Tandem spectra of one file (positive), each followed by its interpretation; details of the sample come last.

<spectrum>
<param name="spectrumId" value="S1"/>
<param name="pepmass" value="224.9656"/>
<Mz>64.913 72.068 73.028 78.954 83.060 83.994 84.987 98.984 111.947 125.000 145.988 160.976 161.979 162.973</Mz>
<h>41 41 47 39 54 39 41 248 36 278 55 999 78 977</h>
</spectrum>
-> Reads as inorganic or metal-containing ion. Estimated probability 0.80. It comes off at 2400 s.

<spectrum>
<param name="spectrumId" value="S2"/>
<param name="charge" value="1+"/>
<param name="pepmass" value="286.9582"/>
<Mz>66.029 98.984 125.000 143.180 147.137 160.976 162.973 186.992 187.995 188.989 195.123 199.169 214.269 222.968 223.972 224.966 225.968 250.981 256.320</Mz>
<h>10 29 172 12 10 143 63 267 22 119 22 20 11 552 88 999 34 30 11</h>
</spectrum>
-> Tentative composition C6H13Cl3O4P+. What was isolated is the M+2 isotope of that ion. Estimated probability 0.88. It comes off at 2404 s.

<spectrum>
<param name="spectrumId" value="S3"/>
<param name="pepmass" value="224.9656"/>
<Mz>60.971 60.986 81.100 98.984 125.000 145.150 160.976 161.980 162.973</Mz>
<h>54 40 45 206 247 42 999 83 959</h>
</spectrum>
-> Reads as inorganic or metal-containing ion. Estimated probability 0.80. It comes off at 2421 s.

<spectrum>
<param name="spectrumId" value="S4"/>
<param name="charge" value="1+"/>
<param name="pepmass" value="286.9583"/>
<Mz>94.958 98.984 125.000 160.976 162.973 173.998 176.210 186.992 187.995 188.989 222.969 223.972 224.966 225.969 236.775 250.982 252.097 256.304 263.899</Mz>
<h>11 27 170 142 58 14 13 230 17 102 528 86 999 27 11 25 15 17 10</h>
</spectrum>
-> Tentative composition C6H13Cl3O4P+. What was isolated is the M+2 isotope of that ion. It comes off at 2414 s.

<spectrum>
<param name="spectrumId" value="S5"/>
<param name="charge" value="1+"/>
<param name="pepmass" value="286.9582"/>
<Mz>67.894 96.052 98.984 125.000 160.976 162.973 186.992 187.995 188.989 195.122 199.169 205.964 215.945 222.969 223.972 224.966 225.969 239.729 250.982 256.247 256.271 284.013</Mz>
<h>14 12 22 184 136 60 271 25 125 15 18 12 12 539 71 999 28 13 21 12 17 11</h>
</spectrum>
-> Tentative composition C6H13Cl3O4P+. What was isolated is the M+2 isotope of that ion. Estimated probability 0.86. It comes off at 2389 s.

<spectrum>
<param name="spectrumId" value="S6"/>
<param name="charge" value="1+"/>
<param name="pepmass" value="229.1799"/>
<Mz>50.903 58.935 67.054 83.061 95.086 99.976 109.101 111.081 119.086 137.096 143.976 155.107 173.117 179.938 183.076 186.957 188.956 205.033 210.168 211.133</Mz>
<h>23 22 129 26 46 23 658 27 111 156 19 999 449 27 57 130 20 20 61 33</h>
<ion>"" "" "C5H7+" "" "C7H11+" "" "C8H13+" "" "C9H11+" "" "" "C9H15O2+" "C9H17O3+" "" "" "" "" "" "" ""</ion>
</spectrum>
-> C13H25O3+; most likely C13H24O3 as [M+H]+. No structure assigned. Estimated probability 0.72. It comes off at 2424 s.

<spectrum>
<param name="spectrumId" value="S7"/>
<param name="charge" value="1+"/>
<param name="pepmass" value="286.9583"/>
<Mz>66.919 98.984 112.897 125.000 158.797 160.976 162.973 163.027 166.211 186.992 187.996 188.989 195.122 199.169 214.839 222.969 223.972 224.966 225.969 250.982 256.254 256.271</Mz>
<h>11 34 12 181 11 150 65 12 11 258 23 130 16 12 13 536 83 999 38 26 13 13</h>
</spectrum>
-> Tentative composition C6H13Cl3O4P+. What was isolated is the M+2 isotope of that ion. It comes off at 2419 s.

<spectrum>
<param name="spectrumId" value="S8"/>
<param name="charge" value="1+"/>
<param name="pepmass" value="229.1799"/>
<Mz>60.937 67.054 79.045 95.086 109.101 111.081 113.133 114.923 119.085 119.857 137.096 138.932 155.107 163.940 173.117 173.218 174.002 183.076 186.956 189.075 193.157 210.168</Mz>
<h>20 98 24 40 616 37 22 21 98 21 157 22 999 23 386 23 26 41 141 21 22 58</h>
<ion>"" "C5H7+" "" "" "C8H13+" "" "" "" "C9H11+" "" "" "" "C9H15O2+" "" "C9H17O3+" "" "" "" "" "" "" ""</ion>
</spectrum>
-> C13H25O3+; most likely C13H24O3 as [M+H]+. No structure assigned. Estimated probability 0.71. It comes off at 2428 s.

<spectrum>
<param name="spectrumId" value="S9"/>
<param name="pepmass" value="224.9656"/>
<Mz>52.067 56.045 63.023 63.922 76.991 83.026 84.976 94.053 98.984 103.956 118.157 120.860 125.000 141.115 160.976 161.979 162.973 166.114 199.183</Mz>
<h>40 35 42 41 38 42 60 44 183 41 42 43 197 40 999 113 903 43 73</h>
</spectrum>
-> Reads as inorganic or metal-containing ion. Estimated probability 0.80. It comes off at 2410 s.

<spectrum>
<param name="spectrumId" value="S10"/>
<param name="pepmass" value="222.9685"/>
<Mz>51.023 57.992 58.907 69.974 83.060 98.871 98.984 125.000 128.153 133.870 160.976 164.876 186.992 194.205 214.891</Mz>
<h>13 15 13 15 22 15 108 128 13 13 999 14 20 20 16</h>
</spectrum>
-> Tentative composition C4H10Cl2O4P+. May be an in-source fragment. Estimated probability 0.71. It comes off at 2408 s.

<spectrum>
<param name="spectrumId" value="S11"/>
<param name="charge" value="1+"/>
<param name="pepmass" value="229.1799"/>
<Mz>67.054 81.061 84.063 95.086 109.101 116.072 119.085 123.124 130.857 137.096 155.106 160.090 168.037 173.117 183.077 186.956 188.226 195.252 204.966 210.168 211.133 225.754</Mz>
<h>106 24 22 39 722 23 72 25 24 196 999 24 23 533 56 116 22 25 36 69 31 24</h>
<ion>"C5H7+" "" "" "" "C8H13+" "" "C9H11+" "" "" "" "C9H15O2+" "" "" "C9H17O3+" "" "" "" "" "" "" "" ""</ion>
</spectrum>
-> C13H25O3+; most likely C13H24O3 as [M+H]+. No structure assigned. Estimated probability 0.71. It comes off at 2433 s.

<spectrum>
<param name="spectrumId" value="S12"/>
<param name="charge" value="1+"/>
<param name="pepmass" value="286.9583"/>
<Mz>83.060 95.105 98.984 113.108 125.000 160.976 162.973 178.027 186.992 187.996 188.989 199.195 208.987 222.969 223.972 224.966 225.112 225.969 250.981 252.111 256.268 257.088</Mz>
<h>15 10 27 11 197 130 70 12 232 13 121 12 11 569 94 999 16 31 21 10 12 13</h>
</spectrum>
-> Tentative composition C6H13Cl3O4P+. What was isolated is the M+2 isotope of that ion. Estimated probability 0.87. It comes off at 2399 s.

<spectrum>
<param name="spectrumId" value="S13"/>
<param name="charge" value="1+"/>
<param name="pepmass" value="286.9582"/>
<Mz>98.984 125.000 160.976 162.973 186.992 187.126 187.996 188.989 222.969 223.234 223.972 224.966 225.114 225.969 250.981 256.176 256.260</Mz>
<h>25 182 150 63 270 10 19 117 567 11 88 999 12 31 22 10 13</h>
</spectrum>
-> Composition C6H13Cl3O4P+; not identified further. What was isolated is the M+2 isotope of that ion. Estimated probability 0.93. It comes off at 2391 s.

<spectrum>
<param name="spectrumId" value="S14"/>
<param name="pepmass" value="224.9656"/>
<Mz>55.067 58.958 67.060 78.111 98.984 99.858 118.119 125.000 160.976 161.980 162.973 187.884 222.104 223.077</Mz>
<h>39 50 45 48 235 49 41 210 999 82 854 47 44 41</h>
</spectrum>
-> Reads as inorganic or metal-containing ion. Estimated probability 0.80. It comes off at 2390 s.

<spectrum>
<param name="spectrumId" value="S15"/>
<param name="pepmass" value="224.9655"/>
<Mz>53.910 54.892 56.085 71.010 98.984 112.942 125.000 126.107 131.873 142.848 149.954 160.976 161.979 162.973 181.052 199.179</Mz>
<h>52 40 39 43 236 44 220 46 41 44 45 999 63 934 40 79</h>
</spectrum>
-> Reads as inorganic or metal-containing ion. Estimated probability 0.80. It comes off at 2405 s.

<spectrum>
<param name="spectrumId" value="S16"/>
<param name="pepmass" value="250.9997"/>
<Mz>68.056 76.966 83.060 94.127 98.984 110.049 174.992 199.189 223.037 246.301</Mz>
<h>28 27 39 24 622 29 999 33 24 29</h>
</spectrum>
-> [M+H]+ of C6H13Cl2O4P; best candidate, uncertain: Bis-(1-chloro-2-propyl) phosphate, CC(CCl)OP(=O)(O)OC(C)CCl. A better scan would help confirm this. Estimated probability 0.55. It comes off at 2436 s.
Ranked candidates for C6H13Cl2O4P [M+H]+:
  55% Bis-(1-chloro-2-propyl) phosphate, CC(CCl)OP(=O)(O)OC(C)CCl
  45% not listed

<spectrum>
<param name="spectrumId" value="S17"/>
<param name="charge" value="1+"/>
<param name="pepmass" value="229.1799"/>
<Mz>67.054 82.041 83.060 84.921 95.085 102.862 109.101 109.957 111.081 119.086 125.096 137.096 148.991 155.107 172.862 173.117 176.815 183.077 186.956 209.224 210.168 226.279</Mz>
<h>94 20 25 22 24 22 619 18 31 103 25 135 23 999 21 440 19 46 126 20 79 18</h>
<ion>"C5H7+" "" "" "" "" "" "C8H13+" "" "" "C9H11+" "" "" "" "C9H15O2+" "" "C9H17O3+" "" "" "" "" "" ""</ion>
</spectrum>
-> C13H25O3+; most likely C13H24O3 as [M+H]+. No structure assigned. Estimated probability 0.71. It comes off at 2438 s.

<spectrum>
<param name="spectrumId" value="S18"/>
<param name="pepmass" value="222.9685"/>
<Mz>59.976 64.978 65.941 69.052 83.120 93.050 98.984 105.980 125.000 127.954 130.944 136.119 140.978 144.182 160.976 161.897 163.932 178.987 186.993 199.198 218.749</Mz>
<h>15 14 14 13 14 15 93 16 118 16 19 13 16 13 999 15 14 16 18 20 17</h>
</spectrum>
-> Tentative composition C4H10Cl2O4P+. May be an in-source fragment. Estimated probability 0.71. It comes off at 2398 s.

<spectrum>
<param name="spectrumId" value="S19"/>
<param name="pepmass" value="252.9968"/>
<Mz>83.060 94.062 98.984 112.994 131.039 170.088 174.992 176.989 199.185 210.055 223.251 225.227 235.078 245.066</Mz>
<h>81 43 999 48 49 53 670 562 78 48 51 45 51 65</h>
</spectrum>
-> Tentative composition C6H14Cl2O4P+. What was isolated is the M+2 isotope of that ion. Estimated probability 0.57. It comes off at 2447 s.

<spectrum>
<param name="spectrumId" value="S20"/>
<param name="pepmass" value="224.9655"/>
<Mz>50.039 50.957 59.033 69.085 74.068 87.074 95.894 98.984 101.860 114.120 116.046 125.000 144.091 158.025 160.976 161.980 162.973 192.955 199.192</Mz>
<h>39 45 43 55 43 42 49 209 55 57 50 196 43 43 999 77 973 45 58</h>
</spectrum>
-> Reads as inorganic or metal-containing ion. Estimated probability 0.80. It comes off at 2393 s.

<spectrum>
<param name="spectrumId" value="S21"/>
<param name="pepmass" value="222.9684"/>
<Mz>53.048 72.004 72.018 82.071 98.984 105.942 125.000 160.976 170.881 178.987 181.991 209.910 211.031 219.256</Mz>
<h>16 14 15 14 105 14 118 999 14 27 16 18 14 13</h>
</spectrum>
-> Tentative composition C4H10Cl2O4P+. Likely class: Organic phosphoric acids and derivatives. May be an in-source fragment. Estimated probability 0.71. It comes off at 2403 s.

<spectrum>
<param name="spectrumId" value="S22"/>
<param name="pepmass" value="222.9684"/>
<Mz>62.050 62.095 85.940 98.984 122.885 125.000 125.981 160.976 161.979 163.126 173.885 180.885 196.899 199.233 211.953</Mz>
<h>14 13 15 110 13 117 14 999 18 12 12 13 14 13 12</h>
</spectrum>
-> Tentative composition C4H10Cl2O4P+. May be an in-source fragment. Estimated probability 0.71. It comes off at 2413 s.

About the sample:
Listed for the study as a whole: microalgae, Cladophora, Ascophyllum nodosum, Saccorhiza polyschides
Acquired on: LTQ Orbitrap
Preparation in this study: Cultures with HP-20 resin, cells and resin extracted with ethyl acetate, dissolved in methanol at 1 mg/mL; ACE C18 column, water/acetonitrile with 0.1% formic acid gradient, LTQ Orbitrap, positive ESI, data-dependent MS/MS.
Extract: ethyl acetate
Dataset: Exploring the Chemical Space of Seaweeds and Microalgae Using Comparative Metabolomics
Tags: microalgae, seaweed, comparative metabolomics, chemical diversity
